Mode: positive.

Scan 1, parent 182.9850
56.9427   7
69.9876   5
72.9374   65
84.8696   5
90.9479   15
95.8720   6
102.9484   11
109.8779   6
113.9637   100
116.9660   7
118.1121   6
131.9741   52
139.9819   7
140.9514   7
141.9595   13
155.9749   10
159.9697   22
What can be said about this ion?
Likely inorganic or metal-containing ion. Observed at 9.4 min.

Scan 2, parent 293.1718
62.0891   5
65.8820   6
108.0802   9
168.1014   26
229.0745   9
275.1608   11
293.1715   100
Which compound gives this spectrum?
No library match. Candidate ion formulas, none certain: C12H25N2O6+ 0.10. Losses from the precursor: H2O to 275.1608. Observed at 10.1 min.

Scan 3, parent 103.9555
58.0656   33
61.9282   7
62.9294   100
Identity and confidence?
Likely inorganic or metal-containing ion. Observed at 14.1 min.

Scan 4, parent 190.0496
56.9653   8
97.9912   5
105.9629   5
121.0283   4 = C7H5O2+ (loss of C3H3NO)
148.0869   5
149.0232   100 = C8H5O3+ (loss of C2H3N)
150.0271   5
Annotation?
Composition C10H8NO3+; not identified further. This scan alone may not settle the call. Observed at 10.6 min.

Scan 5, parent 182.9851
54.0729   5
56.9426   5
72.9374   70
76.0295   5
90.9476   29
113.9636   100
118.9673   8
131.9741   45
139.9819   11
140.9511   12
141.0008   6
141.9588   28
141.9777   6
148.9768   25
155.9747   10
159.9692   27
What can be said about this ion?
Likely inorganic or metal-containing ion. Observed at 15.9 min.

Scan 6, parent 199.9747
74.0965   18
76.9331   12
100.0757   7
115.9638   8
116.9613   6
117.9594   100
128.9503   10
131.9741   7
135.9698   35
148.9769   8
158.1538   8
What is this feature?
Likely inorganic or metal-containing ion. Observed at 10.5 min.

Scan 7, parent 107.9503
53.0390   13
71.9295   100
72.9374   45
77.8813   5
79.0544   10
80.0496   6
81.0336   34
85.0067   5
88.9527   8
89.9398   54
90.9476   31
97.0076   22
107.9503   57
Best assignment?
Likely inorganic or metal-containing ion. Observed at 7.7 min.

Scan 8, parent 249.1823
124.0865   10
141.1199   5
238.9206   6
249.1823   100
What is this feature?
Composition C14H26NaO2+; not identified further. This ion alone may not settle the call. Observed at 10.4 min.

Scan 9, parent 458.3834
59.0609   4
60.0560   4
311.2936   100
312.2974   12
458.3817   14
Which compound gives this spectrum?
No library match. Candidate ion formulas, none certain: C26H52NO5+ 0.79. Observed at 10.6 min.

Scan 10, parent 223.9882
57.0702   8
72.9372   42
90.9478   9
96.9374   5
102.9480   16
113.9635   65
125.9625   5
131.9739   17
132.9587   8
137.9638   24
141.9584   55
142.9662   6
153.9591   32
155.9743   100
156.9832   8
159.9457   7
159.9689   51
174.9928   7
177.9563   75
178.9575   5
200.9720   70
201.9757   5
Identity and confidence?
Likely inorganic or metal-containing ion. Observed at 10.3 min.

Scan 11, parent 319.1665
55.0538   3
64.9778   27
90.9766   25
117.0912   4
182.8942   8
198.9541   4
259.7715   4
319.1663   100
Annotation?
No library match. Formula: undetermined. Observed at 13.9 min.

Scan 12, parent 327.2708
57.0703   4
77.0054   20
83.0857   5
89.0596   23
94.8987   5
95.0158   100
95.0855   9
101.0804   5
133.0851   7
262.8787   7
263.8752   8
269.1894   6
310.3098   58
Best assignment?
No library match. Formula: undetermined. Observed at 10.6 min.

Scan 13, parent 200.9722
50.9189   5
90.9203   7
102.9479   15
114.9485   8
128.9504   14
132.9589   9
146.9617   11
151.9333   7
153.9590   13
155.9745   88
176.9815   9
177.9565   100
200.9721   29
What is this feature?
Likely inorganic or metal-containing ion. Observed at 15.9 min.

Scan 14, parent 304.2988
57.0703   3 = C4H9+
62.0566   2
71.0859   2 = C5H11+
80.0496   24 = C5H6N+
90.9765   4
91.0540   4 = C7H7+
96.0677   2
138.9323   2
215.1274   2
246.2436   3
258.8817   3
304.2988   100 = C21H38N+ (precursor)
Which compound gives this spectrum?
Likely Cetylpyridinium, CCCCCCCCCCCCCCCC[n+]1ccccc1 or a close isomer (C21H38N, [M]+). Likely class: Pyridines and derivatives. Observed at 10.5 min.
Possible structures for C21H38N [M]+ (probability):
  89% Cetylpyridinium, CCCCCCCCCCCCCCCC[n+]1ccccc1
  11% none of these

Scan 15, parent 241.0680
58.0653   31
69.0701   100 = C5H9+
83.0857   39 = C6H11+
93.0696   25 = C7H9+
95.0855   27 = C7H11+
109.1017   29
111.1162   48
152.1238   32
181.0471   64 = C7H10NaO4+ (loss of C2H4O2)
200.2006   31
Best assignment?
Ion C9H14NaO6+, likely [M+Na]+ of C9H14O6; structure open. Observed at 10.3 min.
Possible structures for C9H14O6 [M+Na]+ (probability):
  30% triacetin, CC(=O)OCC(COC(C)=O)OC(C)=O
  70% none of these

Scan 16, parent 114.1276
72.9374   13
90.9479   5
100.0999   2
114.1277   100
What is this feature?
Composition C7H16N+; not identified further. Observed at 11.6 min.

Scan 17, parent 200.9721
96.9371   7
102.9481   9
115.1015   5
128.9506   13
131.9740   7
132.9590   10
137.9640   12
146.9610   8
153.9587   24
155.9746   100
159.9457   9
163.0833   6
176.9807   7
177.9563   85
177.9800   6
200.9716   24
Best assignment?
Likely inorganic or metal-containing ion. Observed at 15.3 min.

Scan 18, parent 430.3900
110.1343   6
300.2410   7
311.2934   100 = C20H39O2+
312.2993   13
430.3875   24 = C25H52NO4+ (precursor)
What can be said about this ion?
Ion formula probably C25H52NO4+. Observed at 10.2 min.

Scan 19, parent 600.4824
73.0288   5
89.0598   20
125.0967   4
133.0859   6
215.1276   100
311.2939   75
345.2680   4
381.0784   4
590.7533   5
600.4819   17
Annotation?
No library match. Candidate ion formulas, none certain: C34H66NO7+ 0.86. If C34H66NO7+: fragments: 311.2939 C20H39O2+, 215.1276 C11H19O4+, 125.0967 C8H13O+, 73.0288 C3H5O2+. Observed at 10.6 min.

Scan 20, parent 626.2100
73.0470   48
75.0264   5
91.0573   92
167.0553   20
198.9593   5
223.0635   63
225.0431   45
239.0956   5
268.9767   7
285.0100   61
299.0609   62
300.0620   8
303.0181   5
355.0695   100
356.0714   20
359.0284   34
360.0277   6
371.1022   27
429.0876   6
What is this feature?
Likely siloxane background ion. Observed at 11.4 min.

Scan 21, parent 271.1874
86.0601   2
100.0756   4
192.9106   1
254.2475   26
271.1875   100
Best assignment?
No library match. Formula: undetermined. Observed at 10.3 min.

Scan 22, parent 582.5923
85.8726   6
93.9517   7
126.1076   8
151.1636   7
281.2948   44 = C18H37N2+
282.2785   100 = C18H36NO+
299.3048   16 = C18H39N2O+
315.6698   6
358.6560   7
537.5417   11
What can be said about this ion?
[M+NH4]+ of C36H72N2O2; a weak lead is N-[2-(hexadecanoylamino)ethyl]octadecanamide, CCCCCCCCCCCCCCCCCC(=O)NCCNC(=O)CCCCCCCCCCCCCCC or something close to it. Observed at 10.8 min.
Possible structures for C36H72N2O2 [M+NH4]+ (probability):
  63% N-[2-(hexadecanoylamino)ethyl]octadecanamide, CCCCCCCCCCCCCCCCCC(=O)NCCNC(=O)CCCCCCCCCCCCCCC
  37% none of these

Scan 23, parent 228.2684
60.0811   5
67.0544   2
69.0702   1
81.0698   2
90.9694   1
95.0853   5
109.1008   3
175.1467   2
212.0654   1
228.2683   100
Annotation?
Composition C15H34N+; not identified further. Observed at 10.4 min.

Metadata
Mass spectrometer: Q Exactive
Sample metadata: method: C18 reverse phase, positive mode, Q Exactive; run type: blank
Title: ONR Primary - Stool
